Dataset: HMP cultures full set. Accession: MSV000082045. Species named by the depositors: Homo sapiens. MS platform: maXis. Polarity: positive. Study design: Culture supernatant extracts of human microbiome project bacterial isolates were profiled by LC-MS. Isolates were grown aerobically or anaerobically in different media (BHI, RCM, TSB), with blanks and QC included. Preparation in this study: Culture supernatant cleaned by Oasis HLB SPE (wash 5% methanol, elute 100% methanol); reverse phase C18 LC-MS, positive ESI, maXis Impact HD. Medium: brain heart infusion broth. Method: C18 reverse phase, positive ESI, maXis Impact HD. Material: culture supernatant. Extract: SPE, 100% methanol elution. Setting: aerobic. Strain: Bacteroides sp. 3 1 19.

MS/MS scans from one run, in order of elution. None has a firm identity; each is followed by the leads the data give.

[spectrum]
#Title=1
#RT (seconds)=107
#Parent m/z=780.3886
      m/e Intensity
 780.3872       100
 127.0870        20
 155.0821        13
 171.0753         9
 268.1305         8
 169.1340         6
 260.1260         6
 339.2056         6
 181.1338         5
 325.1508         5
Likely formula C34H53N9O12 ([M+H]+, ion C34H54N9O12+). A better scan would help confirm this.
Annotated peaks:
m/z 780.3872 precursor
m/z 181.1338 C10H17N2O+
m/z 171.0753 C7H11N2O3+
m/z 169.1340 C9H17N2O+
m/z 155.0821 C7H11N2O2+
m/z 127.0870 C6H11N2O+

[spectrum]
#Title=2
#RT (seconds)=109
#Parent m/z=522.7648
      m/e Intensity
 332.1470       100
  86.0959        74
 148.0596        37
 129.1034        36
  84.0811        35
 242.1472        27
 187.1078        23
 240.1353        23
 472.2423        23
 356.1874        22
By mass alone: 86.0959 C5H12N+, 84.0811 C5H10N+. Possible markers: 86.0959 (leucine or isoleucine immonium), 84.0811 (lysine or pipecolate immonium).

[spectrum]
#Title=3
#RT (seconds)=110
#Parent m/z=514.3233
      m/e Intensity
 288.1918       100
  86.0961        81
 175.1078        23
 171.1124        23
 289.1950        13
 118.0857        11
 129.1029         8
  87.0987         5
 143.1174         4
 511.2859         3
By mass alone: 118.0857 C5H12NO2+, 86.0961 C5H12N+. Possible markers: 86.0961 (leucine or isoleucine immonium).

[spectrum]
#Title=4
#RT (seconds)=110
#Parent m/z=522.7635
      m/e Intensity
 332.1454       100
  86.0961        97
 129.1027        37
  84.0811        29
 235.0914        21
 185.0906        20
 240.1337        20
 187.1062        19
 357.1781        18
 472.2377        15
By mass alone: 86.0961 C5H12N+, 84.0811 C5H10N+. Possible markers: 86.0961 (leucine or isoleucine immonium), 84.0811 (lysine or pipecolate immonium).

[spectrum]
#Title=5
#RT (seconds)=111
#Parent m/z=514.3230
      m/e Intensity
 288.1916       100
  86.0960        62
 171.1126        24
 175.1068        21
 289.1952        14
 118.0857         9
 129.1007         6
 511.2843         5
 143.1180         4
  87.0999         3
By mass alone: 118.0857 C5H12NO2+, 86.0960 C5H12N+. Possible markers: 86.0960 (leucine or isoleucine immonium).

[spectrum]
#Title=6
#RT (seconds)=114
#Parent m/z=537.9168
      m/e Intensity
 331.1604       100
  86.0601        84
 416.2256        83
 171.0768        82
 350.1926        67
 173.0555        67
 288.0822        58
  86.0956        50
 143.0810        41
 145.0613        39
By mass alone: 86.0956 C5H12N+, 86.0601 C4H8NO+. Possible markers: 86.0956 (leucine or isoleucine immonium).

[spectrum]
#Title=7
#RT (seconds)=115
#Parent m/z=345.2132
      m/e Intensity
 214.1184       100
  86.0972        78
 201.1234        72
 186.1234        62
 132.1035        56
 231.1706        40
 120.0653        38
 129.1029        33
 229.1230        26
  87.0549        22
Tentative composition C15H29N4O5+.
Structure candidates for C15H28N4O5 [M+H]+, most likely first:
Asn-Val-Ile, CCC(C)C(NC(=O)C(NC(=O)C(N)CC(N)=O)C(C)C)C(=O)O 0.09
CC(C)CC(NC(=O)C(NC(=O)CNC(=O)CN)C(C)C)C(=O)O (in silico) 0.04
Asn-Val-Leu, CC(C)CC(NC(=O)C(NC(=O)C(N)CC(N)=O)C(C)C)C(=O)O 0.04
CCC(C)C(NC(=O)C(NC(=O)CNC(=O)CN)C(C)C)C(=O)O (in silico) 0.03
not listed 0.80
Annotated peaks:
m/z 231.1706 C11H23N2O3+
m/z 214.1184 C9H16N3O3+
m/z 201.1234 C9H17N2O3+
m/z 186.1234 C8H16N3O2+
m/z 87.0549 C3H7N2O+
m/z 86.0972 C5H12N+

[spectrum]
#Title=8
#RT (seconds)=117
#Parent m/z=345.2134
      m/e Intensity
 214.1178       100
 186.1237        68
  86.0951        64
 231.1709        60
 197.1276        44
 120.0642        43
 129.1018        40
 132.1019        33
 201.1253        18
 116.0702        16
Tentative composition C15H29N4O5+.
Structure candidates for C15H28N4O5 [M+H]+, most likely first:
Asn-Val-Ile, CCC(C)C(NC(=O)C(NC(=O)C(N)CC(N)=O)C(C)C)C(=O)O 0.08
Asn-Val-Leu, CC(C)CC(NC(=O)C(NC(=O)C(N)CC(N)=O)C(C)C)C(=O)O 0.04
CC(C)CC(NC(=O)C(NC(=O)CNC(=O)CN)C(C)C)C(=O)O (in silico) 0.04
not listed 0.84
Annotated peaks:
m/z 231.1709 C11H23N2O3+
m/z 214.1178 C9H16N3O3+
m/z 201.1253 C12H15N3+•
m/z 197.1276 C10H17N2O2+
m/z 186.1237 C8H16N3O2+
m/z 132.1019 C6H14NO2+
m/z 116.0702 C5H10NO2+
m/z 86.0951 C5H12N+
